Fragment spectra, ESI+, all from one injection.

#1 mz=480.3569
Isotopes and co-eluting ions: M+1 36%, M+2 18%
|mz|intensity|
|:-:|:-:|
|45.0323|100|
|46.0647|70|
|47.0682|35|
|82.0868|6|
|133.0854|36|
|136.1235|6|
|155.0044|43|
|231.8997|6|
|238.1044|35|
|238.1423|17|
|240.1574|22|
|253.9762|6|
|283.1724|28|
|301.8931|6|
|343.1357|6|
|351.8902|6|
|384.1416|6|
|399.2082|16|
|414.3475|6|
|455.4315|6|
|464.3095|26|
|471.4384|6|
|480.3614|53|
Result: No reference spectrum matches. Formula: undetermined. Fragments with one fitting formula: 46.0647 C2H8N+, 45.0323 C2H5O+. It comes off at 1105 s. CE 20.

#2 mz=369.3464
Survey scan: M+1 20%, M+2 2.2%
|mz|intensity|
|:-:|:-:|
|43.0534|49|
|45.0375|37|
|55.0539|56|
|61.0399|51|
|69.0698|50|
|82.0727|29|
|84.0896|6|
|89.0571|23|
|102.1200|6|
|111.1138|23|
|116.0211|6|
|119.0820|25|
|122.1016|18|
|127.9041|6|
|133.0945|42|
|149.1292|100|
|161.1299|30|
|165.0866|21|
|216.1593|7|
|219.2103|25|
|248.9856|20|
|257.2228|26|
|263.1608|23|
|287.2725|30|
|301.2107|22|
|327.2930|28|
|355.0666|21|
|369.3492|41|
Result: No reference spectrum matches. Formula: undetermined. Fragments with one fitting formula: 69.0698 C5H9+, 55.0539 C4H7+, 43.0534 C3H7+. It comes off at 1095 s. CE 20.

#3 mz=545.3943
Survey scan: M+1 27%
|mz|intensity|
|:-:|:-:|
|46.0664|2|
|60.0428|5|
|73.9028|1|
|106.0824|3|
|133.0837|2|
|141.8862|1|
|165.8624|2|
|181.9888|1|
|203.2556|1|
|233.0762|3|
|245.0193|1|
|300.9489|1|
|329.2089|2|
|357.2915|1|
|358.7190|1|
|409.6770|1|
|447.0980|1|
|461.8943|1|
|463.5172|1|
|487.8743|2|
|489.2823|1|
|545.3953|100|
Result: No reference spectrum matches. Formula: undetermined. Fragments with one fitting formula: 60.0428 C2H6NO+, 46.0664 C2H8N+. It comes off at 1098 s. CE 20.

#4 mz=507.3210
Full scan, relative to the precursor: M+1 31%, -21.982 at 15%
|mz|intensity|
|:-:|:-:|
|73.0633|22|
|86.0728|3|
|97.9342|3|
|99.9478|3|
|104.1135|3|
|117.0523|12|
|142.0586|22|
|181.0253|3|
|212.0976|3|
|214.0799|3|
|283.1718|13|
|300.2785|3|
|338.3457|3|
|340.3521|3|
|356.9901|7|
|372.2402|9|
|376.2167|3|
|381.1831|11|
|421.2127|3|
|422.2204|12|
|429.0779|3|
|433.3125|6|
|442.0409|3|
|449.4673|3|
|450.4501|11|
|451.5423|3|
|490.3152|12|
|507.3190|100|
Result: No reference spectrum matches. Formula: undetermined. Fragments with one fitting formula: 142.0586 C5H8N3O2+, 117.0523 C5H9O3+. It comes off at 1096 s. CE 20.

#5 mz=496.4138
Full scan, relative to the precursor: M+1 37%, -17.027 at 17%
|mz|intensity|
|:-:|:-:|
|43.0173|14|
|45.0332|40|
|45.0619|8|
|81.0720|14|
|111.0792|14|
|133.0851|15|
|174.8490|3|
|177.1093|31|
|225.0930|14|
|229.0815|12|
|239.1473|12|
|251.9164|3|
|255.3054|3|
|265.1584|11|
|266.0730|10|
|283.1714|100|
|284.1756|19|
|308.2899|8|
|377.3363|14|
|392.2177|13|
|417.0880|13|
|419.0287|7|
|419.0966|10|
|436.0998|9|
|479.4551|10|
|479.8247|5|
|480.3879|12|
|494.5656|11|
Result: Best ion formula, uncertain: C26H58NO7+. This scan alone may not settle the call. Confidence 0.73. It comes off at 1101 s. CE 20.
Possible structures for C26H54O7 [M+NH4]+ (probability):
  3,6,9,12,15,18-Hexaoxadotriacontan-1-ol, CCCCCCCCCCCCCCOCCOCCOCCOCCOCCOCCO 0.33
  not listed 0.67
Peak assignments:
  480.3879 = C25H54NO7+ (loss of CH4)
  377.3363 = C25H45O2+
  283.1714 = C12H27O7+
  239.1473 = C10H23O6+
  111.0792 = C7H11O+
  45.0332 = C2H5O+
  43.0173 = C2H3O+

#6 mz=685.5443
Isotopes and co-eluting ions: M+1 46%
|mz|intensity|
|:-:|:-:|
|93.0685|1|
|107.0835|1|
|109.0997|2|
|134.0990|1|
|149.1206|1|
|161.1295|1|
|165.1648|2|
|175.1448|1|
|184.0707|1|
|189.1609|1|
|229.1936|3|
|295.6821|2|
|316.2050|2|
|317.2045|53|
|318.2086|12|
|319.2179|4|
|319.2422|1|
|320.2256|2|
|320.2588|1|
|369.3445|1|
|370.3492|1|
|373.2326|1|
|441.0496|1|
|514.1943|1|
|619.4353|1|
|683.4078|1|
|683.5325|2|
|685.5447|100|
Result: Likely formula C45H74O3 ([M+Na]+, ion C45H74NaO3+). Confidence 0.79. It comes off at 1095 s. CE 20.
Peak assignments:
  685.5447 = precursor
  317.2045 = C18H30NaO3+

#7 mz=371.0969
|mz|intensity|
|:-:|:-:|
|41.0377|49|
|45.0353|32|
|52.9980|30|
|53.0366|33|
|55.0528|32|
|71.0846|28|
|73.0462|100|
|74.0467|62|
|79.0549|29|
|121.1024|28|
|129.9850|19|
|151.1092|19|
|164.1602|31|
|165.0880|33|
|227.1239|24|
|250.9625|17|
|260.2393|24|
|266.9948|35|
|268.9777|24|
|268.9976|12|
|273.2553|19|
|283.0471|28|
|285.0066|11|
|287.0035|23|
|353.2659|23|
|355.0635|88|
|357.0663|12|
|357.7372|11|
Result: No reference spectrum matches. Formula: undetermined. Fragments with one fitting formula: 121.1024 C9H13+, 79.0549 C6H7+, 71.0846 C5H11+, 55.0528 C4H7+, 41.0377 C3H5+. It comes off at 1089 s. CE 20.

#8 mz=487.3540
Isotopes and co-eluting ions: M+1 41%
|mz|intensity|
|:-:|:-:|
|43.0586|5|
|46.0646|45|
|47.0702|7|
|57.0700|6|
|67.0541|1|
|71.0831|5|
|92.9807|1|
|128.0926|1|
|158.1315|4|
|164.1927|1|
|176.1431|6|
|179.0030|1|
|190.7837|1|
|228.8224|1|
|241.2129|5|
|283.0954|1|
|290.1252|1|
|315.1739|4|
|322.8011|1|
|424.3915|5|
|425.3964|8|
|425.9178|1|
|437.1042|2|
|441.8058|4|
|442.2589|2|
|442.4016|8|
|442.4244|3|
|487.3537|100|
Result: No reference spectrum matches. Formula: undetermined. Fragments with one fitting formula: 57.0700 C4H9+, 46.0646 C2H8N+. It comes off at 1094 s. CE 20.

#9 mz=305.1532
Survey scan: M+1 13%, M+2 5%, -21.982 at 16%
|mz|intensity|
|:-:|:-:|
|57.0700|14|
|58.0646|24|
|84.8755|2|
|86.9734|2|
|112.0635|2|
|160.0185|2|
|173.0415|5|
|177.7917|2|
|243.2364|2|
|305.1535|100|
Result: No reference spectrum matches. Formula: undetermined. Fragments with one fitting formula: 58.0646 C3H8N+, 57.0700 C4H9+. It comes off at 1104 s. CE 20.

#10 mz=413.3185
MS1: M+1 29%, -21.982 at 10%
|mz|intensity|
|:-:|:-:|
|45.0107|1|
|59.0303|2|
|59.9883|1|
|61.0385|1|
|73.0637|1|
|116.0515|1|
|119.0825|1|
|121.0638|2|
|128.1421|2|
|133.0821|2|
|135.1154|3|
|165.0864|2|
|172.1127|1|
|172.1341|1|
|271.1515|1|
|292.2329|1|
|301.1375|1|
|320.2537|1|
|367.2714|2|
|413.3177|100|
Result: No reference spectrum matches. Formula: undetermined. Fragments with one fitting formula: 172.1341 C9H18NO2+, 128.1421 C8H18N+. It comes off at 1102 s. CE 20.

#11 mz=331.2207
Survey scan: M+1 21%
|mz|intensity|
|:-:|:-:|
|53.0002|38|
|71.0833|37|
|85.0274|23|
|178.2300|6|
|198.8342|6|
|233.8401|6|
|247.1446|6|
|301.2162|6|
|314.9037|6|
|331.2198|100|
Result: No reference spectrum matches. Ranked ion formulas (unconfirmed): C21H31O3+ (70% of fragment height); C16H31N2O5+ (62% of fragment height); C19H32NaO3+ (62% of fragment height). Fragments with one fitting formula: 71.0833 C5H11+. It comes off at 1107 s. CE 20.

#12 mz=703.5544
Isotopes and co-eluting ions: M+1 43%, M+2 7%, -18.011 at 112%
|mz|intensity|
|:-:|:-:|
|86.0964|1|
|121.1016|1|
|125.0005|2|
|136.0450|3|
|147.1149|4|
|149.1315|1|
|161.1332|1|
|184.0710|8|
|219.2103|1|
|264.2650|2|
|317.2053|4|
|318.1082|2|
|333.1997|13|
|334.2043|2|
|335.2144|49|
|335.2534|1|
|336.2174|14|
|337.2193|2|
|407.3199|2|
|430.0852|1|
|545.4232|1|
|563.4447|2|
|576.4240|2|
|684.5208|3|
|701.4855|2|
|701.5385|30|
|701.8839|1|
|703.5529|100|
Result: Likely formula C45H76O4 ([M+Na]+, ion C45H76NaO4+). This scan alone may not settle the call. Confidence 0.70. It comes off at 1098 s. CE 20.
Peak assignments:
  703.5529 = precursor
  335.2144 = C18H32NaO4+
  333.1997 = C18H30NaO4+
  317.2053 = C18H30NaO3+

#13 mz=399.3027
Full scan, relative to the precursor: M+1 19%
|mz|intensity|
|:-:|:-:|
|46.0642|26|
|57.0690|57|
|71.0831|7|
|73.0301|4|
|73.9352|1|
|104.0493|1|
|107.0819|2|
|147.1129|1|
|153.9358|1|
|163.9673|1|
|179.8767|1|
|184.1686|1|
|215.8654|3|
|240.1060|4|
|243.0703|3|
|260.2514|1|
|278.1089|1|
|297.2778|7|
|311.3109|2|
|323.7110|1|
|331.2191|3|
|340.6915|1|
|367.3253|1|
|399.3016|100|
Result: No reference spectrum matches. Formula: undetermined. Fragments with one fitting formula: 57.0690 C4H9+, 46.0642 C2H8N+. It comes off at 1099 s. CE 20.

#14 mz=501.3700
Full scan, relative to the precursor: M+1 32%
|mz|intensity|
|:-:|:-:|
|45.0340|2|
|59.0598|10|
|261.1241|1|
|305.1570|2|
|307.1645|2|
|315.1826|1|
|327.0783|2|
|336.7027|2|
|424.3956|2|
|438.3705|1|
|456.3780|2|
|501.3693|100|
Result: Best ion formula, uncertain: C26H54NaO7+. Another ion of the same compound would help confirm this. It comes off at 1100 s. CE 20.

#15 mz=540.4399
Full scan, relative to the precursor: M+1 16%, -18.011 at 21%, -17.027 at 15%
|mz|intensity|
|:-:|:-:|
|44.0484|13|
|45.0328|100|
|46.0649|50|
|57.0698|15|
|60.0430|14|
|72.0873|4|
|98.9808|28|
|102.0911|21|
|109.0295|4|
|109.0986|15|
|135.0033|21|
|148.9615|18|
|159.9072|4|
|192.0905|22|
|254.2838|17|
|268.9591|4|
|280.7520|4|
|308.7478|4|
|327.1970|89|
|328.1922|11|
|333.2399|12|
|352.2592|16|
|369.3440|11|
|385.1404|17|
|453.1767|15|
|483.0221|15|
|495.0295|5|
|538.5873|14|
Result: Best ion formula, uncertain: C28H62NO8+. This scan alone may not settle the call. Confidence 0.71. It comes off at 1104 s. CE 20.
Peak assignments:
  328.1922 = C13H30NO8+
  327.1970 = C14H31O8+
  254.2838 = C17H36N+
  57.0698 = C4H9+
  45.0328 = C2H5O+

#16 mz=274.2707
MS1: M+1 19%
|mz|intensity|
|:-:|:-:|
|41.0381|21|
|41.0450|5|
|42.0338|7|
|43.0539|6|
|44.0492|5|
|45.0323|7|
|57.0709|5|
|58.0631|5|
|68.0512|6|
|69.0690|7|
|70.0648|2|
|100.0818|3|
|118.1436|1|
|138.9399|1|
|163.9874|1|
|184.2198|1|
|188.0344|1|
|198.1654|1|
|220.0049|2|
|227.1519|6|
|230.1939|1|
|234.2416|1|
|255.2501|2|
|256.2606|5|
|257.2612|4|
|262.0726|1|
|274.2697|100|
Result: The ion is C16H36NO2+. This scan alone may not settle the call. Confidence 0.97. It comes off at 1120 s. CE 20.
Peak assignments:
  274.2697 = precursor
  256.2606 = C16H34NO+ (loss of H2O)
  69.0690 = C5H9+
  57.0709 = C4H9+
  45.0323 = C2H5O+
  43.0539 = C3H7+
  41.0381 = C3H5+

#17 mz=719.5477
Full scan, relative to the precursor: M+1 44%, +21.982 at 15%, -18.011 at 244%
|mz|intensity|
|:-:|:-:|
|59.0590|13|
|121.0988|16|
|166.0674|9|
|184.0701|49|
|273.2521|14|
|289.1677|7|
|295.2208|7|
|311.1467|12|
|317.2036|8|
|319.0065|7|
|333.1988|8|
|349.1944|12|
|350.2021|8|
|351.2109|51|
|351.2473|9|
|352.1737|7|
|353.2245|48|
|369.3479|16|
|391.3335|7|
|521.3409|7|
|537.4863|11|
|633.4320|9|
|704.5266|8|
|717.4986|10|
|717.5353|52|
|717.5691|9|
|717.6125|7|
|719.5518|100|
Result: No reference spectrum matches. Formula: undetermined. Fragments with one fitting formula: 59.0590 C2H7N2+. It comes off at 1090 s. CE 20.

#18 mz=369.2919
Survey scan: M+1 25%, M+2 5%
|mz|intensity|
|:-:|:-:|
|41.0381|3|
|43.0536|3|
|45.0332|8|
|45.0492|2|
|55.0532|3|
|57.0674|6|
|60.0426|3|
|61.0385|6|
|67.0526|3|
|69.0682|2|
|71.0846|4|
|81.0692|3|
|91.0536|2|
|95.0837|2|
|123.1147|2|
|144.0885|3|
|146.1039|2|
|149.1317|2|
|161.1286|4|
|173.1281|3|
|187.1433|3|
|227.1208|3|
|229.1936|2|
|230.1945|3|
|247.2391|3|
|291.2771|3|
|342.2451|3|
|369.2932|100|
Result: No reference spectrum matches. Formula: undetermined. Fragments with one fitting formula: 71.0846 C5H11+, 69.0682 C5H9+, 60.0426 C2H6NO+, 55.0532 C4H7+, 45.0332 C2H5O+, 43.0536 C3H7+, 41.0381 C3H5+. It comes off at 1104 s. CE 20.

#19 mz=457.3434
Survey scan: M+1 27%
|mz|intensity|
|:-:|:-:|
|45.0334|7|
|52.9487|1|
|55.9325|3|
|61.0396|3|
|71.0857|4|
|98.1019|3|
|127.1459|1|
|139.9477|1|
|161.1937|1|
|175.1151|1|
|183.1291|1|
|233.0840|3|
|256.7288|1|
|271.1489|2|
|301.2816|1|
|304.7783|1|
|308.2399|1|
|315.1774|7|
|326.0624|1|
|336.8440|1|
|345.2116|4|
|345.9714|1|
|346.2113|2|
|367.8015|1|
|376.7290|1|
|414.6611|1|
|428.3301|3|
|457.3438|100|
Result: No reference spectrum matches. Formula: undetermined. Fragments with one fitting formula: 127.1459 C9H19+, 71.0857 C5H11+, 45.0334 C2H5O+. It comes off at 1111 s. CE 20.

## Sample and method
Species: Homo sapiens
Instrument: Bruker TIMS tof MS
Preparation in this study: Urine centrifuged, passed through 10 kDa FASP membrane (filtrate and residue collected) or left untreated, water-diluted; reversed-phase C18 LC, Bruker timsTOF/QTOF, positive mode, auto-MS/MS.
This injection: extract: FASP filtrate; material: urine; sample source: Urine; chromatography: Reversed phase; Bruker Intensity Solo 1.8 C18-2 (2.1 × 100 mm 1.8 μm 90 Å)
Study: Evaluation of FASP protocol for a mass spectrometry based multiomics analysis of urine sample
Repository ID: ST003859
